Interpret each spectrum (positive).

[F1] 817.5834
498.272  729; 475.279  757; 464.277  785; 451.264  876 (C25H39O7+); 437.250  792 (C24H37O7+); 417.302  856; 409.251  1395 (C30H33O+); 408.245  1185; 407.241  4655 (C23H35O6+); 400.283  828; 399.312  876; 374.285  1612; 373.273  6288 (C24H37O3+); 367.228  3569; 356.264  2546; 355.263  9999 (C24H35O2+); 337.253  912 (C24H33O+); 299.196  870; 277.133  743; 259.162  764; 245.153  1108 (C16H21O2+); 184.070  2258
Interpretation: Tentative composition C48H81O10+. Retention time: 5.0 min.

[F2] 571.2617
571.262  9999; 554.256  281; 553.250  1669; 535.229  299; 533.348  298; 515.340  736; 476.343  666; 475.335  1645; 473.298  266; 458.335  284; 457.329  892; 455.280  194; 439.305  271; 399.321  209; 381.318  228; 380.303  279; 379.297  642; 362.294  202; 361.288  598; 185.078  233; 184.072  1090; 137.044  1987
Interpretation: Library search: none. No formula scored well. Mass differences fit H2O to 553.250. Retention time: 4.8 min.

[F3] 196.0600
182.006  234; 154.075  438; 135.041  648; 122.031  796; 121.027  9999 (C7H5O2+); 120.969  630; 120.082  947; 107.046  1219; 107.030  337; 104.055  586; 103.053  1429 (C8H7+)
Interpretation: Ion formula C9H10NO4+; adduct and structure open. This scan alone may not settle the call. Retention time: 2.7 min.

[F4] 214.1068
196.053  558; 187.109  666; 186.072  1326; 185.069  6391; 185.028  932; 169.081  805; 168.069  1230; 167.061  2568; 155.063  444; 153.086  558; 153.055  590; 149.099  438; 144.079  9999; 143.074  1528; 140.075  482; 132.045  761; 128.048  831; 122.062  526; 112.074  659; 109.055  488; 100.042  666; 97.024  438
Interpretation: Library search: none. No formula scored well. Retention time: 2.6 min.

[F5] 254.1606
237.133  280; 197.125  288; 196.109  1071; 196.062  331; 195.112  9999 (C10H15N2O2+); 195.015  335; 194.125  987; 194.085  353; 184.102  404; 183.093  710; 177.092  291; 177.055  404; 169.138  415; 167.117  1680 (C9H15N2O+); 166.102  320; 162.067  284; 140.078  1009; 137.045  1173 (C5H5N4O+); 127.059  342; 125.070  747 (C6H9N2O+); 112.045  299; 98.058  1056
Interpretation: [M+H]+ of C11H19N5O2; a weak lead is Verpacamide A, NC(N)=NCCCC1NC(=O)C2CCCN2C1=O or something close to it. This scan alone may not settle the call. Retention time: 0.6 min.
Candidates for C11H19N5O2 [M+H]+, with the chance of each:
  Verpacamide A, NC(N)=NCCCC1NC(=O)C2CCCN2C1=O, p=57%
  other, p=43%

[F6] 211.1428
211.144  9999 (C11H19N2O2+ (precursor)); 194.123  477; 185.072  3510; 183.149  3332 (C10H19N2O+); 167.062  2912; 166.129  674; 165.111  404; 155.153  916 (C9H19N2+); 154.073  3222; 140.051  466; 139.126  696; 138.127  4731 (C9H16N+); 126.069  423; 124.076  466 (C7H10NO+); 122.088  493; 120.081  674 (C8H10N+); 119.040  435; 114.089  2120; 114.056  412; 112.028  470; 110.059  646 (C6H8NO+); 98.059  2082 (C5H8NO+)
Interpretation: [M+H]+ of C11H18N2O2; a weak lead is Cyclo(proline-leucine), CC(C)CC1NC(=O)C2CCCN2C1=O or something close to it. Retention time: 2.9 min.
Candidates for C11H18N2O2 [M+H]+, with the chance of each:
  Cyclo(proline-leucine), CC(C)CC1NC(=O)C2CCCN2C1=O, p=58%
  other, p=42%

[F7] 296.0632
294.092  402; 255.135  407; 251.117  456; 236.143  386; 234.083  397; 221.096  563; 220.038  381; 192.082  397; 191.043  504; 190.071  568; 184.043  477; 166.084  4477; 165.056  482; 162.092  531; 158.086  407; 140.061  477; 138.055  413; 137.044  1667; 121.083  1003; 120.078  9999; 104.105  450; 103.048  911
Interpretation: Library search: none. Ranked ion formulas (unconfirmed): C8H15N3O7P+ (71% of fragment height). Fragments with one fitting formula: 103.048 C3H7N2O2+. Retention time: 0.7 min.

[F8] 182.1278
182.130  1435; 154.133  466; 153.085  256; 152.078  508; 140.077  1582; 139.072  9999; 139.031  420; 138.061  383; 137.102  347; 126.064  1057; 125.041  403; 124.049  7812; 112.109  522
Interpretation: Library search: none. Ranked ion formulas (unconfirmed): C9H16N3O+ (48% of fragment height). Retention time: 3.8 min.

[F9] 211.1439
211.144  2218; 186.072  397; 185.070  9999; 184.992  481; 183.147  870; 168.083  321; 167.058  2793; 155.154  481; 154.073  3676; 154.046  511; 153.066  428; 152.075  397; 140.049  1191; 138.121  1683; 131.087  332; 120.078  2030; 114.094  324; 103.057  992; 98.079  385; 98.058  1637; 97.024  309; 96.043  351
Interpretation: Tentative composition C11H19N2O2+. Some main peaks are unassigned, so the spectrum may be mixed. Retention time: 2.7 min.

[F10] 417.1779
243.139  236; 213.124  208; 209.086  394; 209.045  259; 186.075  297; 185.068  339; 184.078  731; 182.087  287; 166.086  5410 (C9H12NO2+); 163.083  1016 (C4H11N4O3+); 163.049  236; 149.053  362; 131.042  309; 129.101  208; 121.084  774; 120.078  9999; 120.030  234; 103.048  263
Interpretation: Tentative composition C20H25N4O6+. Another ion of the same compound would help confirm this. Retention time: 2.5 min.

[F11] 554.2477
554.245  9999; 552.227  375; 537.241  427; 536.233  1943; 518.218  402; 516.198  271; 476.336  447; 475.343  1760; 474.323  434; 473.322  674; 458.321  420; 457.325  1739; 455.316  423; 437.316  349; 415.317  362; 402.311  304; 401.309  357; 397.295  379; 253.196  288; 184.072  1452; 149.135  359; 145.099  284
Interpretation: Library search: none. No formula scored well. Mass differences fit H2O to 536.233. Retention time: 4.2 min.

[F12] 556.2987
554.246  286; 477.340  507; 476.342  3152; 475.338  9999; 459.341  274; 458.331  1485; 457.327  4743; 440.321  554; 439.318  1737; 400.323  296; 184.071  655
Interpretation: [M+Na]+ of C27H48O8S; a weak lead is CC(CCCC(C)(O)COS(=O)(=O)O)C1CCC2C3C(O)CC4CC(O)CCC4(C)C3CC(O)C12C or something close to it. Likely class: Steroids and steroid derivatives. The selected precursor is its M+1 isotope peak. Retention time: 4.8 min.

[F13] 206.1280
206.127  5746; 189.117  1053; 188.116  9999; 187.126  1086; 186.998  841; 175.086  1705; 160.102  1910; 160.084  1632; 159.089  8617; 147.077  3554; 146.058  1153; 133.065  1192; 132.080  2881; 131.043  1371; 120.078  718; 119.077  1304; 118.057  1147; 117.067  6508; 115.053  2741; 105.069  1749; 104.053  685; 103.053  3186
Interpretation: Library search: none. No formula scored well. Mass differences fit H2O to 188.116, CH5N to 175.086. Fragments with one fitting formula: 105.069 C8H9+. Retention time: 3.3 min.

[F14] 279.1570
246.127  486; 235.105  408; 221.185  438; 191.083  534 (C15H11+); 188.088  612; 177.108  420; 169.995  408; 159.096  546; 156.015  444; 150.029  1405; 150.008  438; 149.022  9999 (C8H5O3+); 144.024  474; 126.064  426; 121.026  1056; 109.104  504
Interpretation: Ion C16H23O4+, likely [M+H]+ of C16H22O4; structure open. Likely class: Benzene and substituted derivatives. Retention time: 2.1 min.
Candidates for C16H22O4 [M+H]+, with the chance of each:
  Dibutyl phthalate, CCCCOC(=O)c1ccccc1C(=O)OCCCC, p=34%
  Diisobutyl phthalate, CC(C)COC(=O)c1ccccc1C(=O)OCC(C)C, p=7%
  other, p=59%

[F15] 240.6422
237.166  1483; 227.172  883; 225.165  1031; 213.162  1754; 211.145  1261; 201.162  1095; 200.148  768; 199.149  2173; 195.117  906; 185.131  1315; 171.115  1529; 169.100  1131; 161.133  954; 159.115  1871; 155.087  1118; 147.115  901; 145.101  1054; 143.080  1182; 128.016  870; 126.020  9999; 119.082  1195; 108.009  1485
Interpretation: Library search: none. No formula scored well. Retention time: 4.0 min.

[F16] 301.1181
283.097  886; 268.167  1670; 256.112  1318; 255.113  3288 (C15H15N2O2+); 242.101  1528; 241.096  9999 (C14H13N2O2+); 240.089  2666; 229.095  1462 (C13H13N2O2+); 227.115  2348 (C14H15N2O+); 227.075  1691; 226.075  5629; 225.061  1144; 213.103  2768 (C13H13N2O+); 212.095  2273; 210.091  1096 (C14H12NO+); 202.095  711; 199.086  713 (C12H11N2O+); 198.076  1182 (C9H12NO4+); 197.070  951 (C12H9N2O+); 185.104  787; 146.062  838; 141.066  876 (C6H9N2O2+)
Interpretation: Ion C16H17N2O4+, likely [M+H]+ of C16H16N2O4; structure open. Retention time: 3.7 min.

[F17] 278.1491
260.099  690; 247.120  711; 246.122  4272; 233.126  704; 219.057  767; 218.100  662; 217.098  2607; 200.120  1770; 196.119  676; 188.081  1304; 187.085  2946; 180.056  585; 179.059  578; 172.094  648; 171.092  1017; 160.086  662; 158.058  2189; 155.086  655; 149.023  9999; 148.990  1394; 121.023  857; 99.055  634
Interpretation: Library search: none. Ranked ion formulas (unconfirmed): C14H20N3O3+ (68% of fragment height). Mass differences fit CH4O to 246.122, C3H9NO2 to 187.085. Fragments with one fitting formula: 99.055 C4H7N2O+. Retention time: 2.3 min.

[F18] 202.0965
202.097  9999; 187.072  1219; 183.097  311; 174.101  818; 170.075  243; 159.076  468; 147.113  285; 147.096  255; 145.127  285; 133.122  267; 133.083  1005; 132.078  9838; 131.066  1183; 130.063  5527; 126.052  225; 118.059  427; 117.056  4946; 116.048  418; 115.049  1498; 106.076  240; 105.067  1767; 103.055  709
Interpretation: Tentative composition C11H12N3O+. The call may need more than this one scan. Retention time: 3.7 min.

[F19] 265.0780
247.101  497; 247.063  326; 231.115  330; 201.102  733; 180.081  377; 167.089  682; 166.085  1495 (C9H12NO2+); 153.040  446; 149.060  1221 (C9H9O2+); 149.021  579; 148.096  330; 137.044  2551 (C4H9O5+); 132.097  364; 132.048  840; 128.056  343; 123.114  326; 121.084  1483; 120.079  9999; 116.065  360; 107.034  356; 103.052  1285; 100.073  1127
Interpretation: Tentative composition C10H14N2NaO5+. Another ion of the same compound would help confirm this. Retention time: 0.5 min.

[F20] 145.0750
145.075  8070 (C9H9N2+ (precursor)); 130.039  420; 129.044  920 (C8H5N2+); 128.048  9999 (C9H6N+); 117.053  642; 116.055  414; 103.054  895 (C8H7+)
Interpretation: Tentatively 4-Aminoquinoline, Nc1ccnc2ccccc12 (C9H8N2, [M+H]+). Likely class: Quinolines and derivatives. Retention time: 2.8 min.
Candidates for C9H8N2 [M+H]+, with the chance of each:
  4-Aminoquinoline, Nc1ccnc2ccccc12, p=56%
  2-aminoquinoline, Nc1ccc2ccccc2n1, p=15%
  other, p=29%

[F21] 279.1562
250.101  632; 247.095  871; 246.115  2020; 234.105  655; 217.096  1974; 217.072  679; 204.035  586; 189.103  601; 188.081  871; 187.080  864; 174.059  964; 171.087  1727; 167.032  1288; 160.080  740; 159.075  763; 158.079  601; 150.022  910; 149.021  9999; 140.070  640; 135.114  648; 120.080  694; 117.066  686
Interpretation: Ion formula C16H23O4+; adduct and structure open. This scan alone may not settle the call. Some main peaks are unassigned, so the spectrum may be mixed. Retention time: 2.3 min.

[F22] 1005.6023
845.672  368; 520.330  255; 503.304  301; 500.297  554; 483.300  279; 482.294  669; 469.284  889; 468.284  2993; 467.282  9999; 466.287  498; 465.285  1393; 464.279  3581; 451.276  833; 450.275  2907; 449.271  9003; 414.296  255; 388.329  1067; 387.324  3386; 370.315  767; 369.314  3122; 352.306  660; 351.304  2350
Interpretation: Ion C52H93O14S2+, likely [2M+H]+ of C26H46O7S; structure open. Another ion of the same compound would help confirm this. Retention time: 5.1 min.

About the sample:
Source given for the study: animalia
MS platform: maXis
Preparation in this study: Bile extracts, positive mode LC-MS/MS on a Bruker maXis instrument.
Method: positive mode LC-MS/MS, maXis
Material: bile
Study: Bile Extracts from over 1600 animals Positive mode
Tags: Bile Acids, Animals, Bile Salts
Accession: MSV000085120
